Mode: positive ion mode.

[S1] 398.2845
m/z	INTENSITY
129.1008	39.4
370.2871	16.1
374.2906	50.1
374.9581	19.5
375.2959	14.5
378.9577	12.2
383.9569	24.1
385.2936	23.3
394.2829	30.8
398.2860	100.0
Mass differences fit CO to 370.2871. No confident formula. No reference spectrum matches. It comes off at 6.7 min.

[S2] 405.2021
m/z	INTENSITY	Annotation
112.0739	6.5	C6H10NO+
128.0692	100.0	C6H10NO2+
129.0718	8.2
129.1007	11.7
156.0649	23.2	C7H10NO3+
159.0425	13.0	C10H7O2+
232.1325	15.8	C14H18NO2+ (loss of C7H11NO4)
250.1446	9.7
403.2920	6.3
405.2022	38.1	precursor
Ion C21H29N2O6+, likely [M+H]+ of C21H28N2O6; structure open. A better scan would help confirm this. It comes off at 8.3 min.
Chance of each structure for C21H28N2O6 [M+H]+: CC(C)CC(NC(=O)C(O)C(=O)C1CCCN1)C1Cc2cccc(O)c2C(=O)O1 (in silico) 0.10 | something else 0.90

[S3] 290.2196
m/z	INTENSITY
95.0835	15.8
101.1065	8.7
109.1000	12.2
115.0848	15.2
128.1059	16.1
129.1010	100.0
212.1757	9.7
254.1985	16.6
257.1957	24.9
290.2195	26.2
Mass differences fit 2 H2O to 254.1985. By mass alone: 115.0848 C5H11N2O+, 101.1065 C5H13N2+. Ranked ion formulas (unconfirmed): C17H28N3O+, score 0.13. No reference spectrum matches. It comes off at 6.8 min.

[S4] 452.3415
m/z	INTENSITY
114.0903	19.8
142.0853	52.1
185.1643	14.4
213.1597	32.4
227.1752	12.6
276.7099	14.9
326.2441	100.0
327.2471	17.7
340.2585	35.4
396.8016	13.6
No confident formula. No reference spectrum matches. It comes off at 6.5 min.

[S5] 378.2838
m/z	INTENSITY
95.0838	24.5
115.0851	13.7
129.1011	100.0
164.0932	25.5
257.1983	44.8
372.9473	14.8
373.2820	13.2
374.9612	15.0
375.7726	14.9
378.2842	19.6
By mass alone: 115.0851 C5H11N2O+. No confident formula. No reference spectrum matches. It comes off at 7.0 min.

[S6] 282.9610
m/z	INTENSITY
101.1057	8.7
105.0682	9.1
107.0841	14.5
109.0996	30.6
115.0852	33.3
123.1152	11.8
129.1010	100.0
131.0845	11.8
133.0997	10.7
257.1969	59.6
No confident formula. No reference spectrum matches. It comes off at 5.4 min.

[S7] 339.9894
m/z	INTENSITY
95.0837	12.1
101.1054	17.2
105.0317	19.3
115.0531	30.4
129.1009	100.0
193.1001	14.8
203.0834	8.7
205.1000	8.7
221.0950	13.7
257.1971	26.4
By mass alone: 101.1054 C5H13N2+. No confident formula. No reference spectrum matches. It comes off at 7.7 min.

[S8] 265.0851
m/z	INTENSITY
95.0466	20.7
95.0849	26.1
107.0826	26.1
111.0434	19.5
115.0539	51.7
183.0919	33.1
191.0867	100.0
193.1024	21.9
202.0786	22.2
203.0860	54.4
Composition C17H13O3+; not identified further. A better scan would help confirm this. It comes off at 8.8 min.

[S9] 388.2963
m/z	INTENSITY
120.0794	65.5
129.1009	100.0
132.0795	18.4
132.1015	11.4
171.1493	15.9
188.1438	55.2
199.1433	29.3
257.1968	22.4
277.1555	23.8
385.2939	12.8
By mass alone: 171.1493 C9H19N2O+. No confident formula. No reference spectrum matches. It comes off at 6.4 min.

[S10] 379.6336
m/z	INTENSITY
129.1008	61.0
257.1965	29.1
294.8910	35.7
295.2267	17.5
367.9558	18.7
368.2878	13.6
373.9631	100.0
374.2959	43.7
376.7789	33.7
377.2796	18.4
No confident formula. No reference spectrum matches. It comes off at 6.6 min.

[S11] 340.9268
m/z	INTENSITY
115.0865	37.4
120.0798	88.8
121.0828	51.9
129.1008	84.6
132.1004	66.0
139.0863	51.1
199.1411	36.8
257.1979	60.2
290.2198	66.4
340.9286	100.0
By mass alone: 115.0865 C5H11N2O+. No confident formula. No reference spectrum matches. It comes off at 6.0 min.

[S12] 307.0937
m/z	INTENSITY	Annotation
105.0316	77.1
106.0358	100.0
130.0643	12.1
179.0851	25.6	C14H11+ (loss of C3H5NaO4)
180.0885	73.6
207.0784	14.6
208.0832	48.0
220.1116	26.2
281.0482	14.1
307.0919	31.1	precursor
Ion C17H16NaO4+, likely [M+Na]+ of C17H16O4; structure open. Another ion of the same compound would help confirm this. It comes off at 8.5 min.

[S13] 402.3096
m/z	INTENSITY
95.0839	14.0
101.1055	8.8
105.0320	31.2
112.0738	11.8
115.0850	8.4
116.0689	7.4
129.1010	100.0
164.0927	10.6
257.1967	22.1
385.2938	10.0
By mass alone: 116.0689 C5H10NO2+, 115.0850 C5H11N2O+, 101.1055 C5H13N2+. Ranked ion formulas (unconfirmed): C24H40N3O2+, score 0.26. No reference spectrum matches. It comes off at 7.0 min.

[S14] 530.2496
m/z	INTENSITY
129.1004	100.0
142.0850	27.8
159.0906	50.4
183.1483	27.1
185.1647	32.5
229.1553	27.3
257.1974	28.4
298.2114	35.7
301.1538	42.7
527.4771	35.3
No confident formula. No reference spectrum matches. It comes off at 7.0 min.

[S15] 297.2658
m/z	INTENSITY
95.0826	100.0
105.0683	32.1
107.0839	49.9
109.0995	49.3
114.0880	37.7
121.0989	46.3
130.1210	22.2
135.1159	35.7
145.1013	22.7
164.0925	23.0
No confident formula. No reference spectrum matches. It comes off at 8.1 min.

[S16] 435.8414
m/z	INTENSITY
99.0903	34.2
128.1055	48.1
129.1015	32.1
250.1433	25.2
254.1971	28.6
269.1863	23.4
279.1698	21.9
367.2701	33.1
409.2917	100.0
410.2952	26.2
By mass alone: 99.0903 C5H11N2+. No confident formula. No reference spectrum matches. It comes off at 6.7 min.

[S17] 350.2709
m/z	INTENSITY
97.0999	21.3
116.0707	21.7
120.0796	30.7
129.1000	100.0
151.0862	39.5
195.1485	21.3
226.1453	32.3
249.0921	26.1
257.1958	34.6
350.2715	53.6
By mass alone: 116.0707 C5H10NO2+, 97.0999 C7H13+. No confident formula. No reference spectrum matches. It comes off at 6.7 min.

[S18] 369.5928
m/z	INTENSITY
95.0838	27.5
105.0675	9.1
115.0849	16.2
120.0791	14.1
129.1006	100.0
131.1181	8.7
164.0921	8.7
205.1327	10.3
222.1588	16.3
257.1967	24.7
By mass alone: 131.1181 C6H15N2O+, 115.0849 C5H11N2O+. No confident formula. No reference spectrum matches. It comes off at 6.8 min.

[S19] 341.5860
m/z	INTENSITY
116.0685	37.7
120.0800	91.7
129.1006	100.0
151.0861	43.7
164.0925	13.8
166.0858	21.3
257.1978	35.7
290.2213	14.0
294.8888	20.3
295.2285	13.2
By mass alone: 120.0800 C8H10N+, 116.0685 C5H10NO2+. No confident formula. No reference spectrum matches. It comes off at 6.3 min.

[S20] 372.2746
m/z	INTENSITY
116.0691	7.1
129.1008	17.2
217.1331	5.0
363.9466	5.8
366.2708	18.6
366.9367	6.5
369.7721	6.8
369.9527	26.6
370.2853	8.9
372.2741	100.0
By mass alone: 116.0691 C5H10NO2+. No confident formula. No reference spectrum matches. It comes off at 5.4 min.

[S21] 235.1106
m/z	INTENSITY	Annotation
190.0778	8.8
191.0851	59.1	C15H11+ (loss of C2H4O)
192.0923	40.9
202.0777	100.0
203.0846	71.7	C16H11+ (loss of CH4O)
204.0915	23.4
219.0800	21.9	C16H11O+ (loss of CH4)
220.0882	93.1
221.0912	12.4
235.1122	15.1	precursor
Composition C17H15O+; not identified further. A better scan would help confirm this. It comes off at 9.4 min.

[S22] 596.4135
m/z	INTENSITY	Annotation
114.0900	15.4	C6H12NO+
129.1002	10.5
133.0848	6.4
142.0857	17.2	C7H12NO2+
164.0928	8.1
213.1594	8.0
326.2434	16.3
575.9392	6.8
576.4397	10.0
596.4152	100.0	precursor
Ion C32H55N5NaO4+, likely [M+Na]+ of C32H55N5O4; structure open. Likely class: Carboxylic acids and derivatives. Another ion of the same compound would help confirm this. It comes off at 7.7 min.

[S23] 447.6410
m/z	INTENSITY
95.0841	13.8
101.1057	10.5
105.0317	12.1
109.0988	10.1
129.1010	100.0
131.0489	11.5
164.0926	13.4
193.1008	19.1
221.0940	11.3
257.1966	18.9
By mass alone: 101.1057 C5H13N2+. No confident formula. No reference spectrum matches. It comes off at 7.4 min.

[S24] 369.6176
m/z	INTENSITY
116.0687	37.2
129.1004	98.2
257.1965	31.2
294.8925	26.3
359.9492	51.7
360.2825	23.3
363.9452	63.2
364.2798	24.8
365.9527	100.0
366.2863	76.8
By mass alone: 116.0687 C5H10NO2+. No confident formula. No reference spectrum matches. It comes off at 5.4 min.

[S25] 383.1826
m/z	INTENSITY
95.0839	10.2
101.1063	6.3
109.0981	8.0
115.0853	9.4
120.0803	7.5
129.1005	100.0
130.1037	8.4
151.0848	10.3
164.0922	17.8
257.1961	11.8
By mass alone: 115.0853 C5H11N2O+, 101.1063 C5H13N2+. No confident formula. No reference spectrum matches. It comes off at 7.0 min.

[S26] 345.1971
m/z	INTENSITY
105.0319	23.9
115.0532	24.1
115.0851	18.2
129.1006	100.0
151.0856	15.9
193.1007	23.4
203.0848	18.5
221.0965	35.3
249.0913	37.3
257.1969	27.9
By mass alone: 115.0851 C5H11N2O+. No confident formula. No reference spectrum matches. It comes off at 7.8 min.

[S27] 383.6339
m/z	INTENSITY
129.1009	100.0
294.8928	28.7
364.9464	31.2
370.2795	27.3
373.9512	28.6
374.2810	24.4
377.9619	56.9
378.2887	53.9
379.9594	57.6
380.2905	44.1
No confident formula. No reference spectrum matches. It comes off at 6.5 min.

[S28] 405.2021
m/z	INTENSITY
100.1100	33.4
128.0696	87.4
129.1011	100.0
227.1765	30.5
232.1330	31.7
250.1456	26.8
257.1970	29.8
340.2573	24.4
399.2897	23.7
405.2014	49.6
By mass alone: 100.1100 C6H14N+. No confident formula. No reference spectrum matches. It comes off at 7.7 min.

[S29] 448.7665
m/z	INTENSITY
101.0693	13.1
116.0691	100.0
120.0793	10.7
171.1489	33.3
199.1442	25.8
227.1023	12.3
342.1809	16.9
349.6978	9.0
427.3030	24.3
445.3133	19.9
By mass alone: 116.0691 C5H10NO2+, 101.0693 C4H9N2O+. No confident formula. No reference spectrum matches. It comes off at 5.8 min.

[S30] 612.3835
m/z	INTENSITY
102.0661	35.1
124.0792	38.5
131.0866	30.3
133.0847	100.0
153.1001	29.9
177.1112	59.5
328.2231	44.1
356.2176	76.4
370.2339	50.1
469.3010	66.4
Ranked ion formulas (unconfirmed): C31H54N3O9+, score 0.08. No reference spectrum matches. It comes off at 9.1 min.

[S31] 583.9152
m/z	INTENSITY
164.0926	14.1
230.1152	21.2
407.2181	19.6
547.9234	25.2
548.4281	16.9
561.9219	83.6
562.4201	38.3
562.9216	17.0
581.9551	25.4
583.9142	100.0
No confident formula. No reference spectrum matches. It comes off at 7.0 min.

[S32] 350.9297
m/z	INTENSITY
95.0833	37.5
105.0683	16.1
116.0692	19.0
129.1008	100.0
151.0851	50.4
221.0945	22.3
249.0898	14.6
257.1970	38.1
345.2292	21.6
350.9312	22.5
By mass alone: 116.0692 C5H10NO2+. No confident formula. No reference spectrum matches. It comes off at 7.0 min.

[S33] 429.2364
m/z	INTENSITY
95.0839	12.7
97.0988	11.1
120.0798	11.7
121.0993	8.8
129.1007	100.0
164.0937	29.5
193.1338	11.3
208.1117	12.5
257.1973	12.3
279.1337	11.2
By mass alone: 97.0988 C7H13+. Ranked ion formulas (unconfirmed): C24H33N2O5+, score 0.18. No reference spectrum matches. It comes off at 7.4 min.

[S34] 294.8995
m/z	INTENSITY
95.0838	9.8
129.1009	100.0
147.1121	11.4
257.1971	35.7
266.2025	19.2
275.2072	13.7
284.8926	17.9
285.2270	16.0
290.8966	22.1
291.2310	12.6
No confident formula. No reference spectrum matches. It comes off at 6.6 min.

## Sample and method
Sample origin: Xenorhabdus
Mass spectrometer: impact
Preparation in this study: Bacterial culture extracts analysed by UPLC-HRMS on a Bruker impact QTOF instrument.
Title: Xenorhabdus Photorhabdus GoetheUni
Accession: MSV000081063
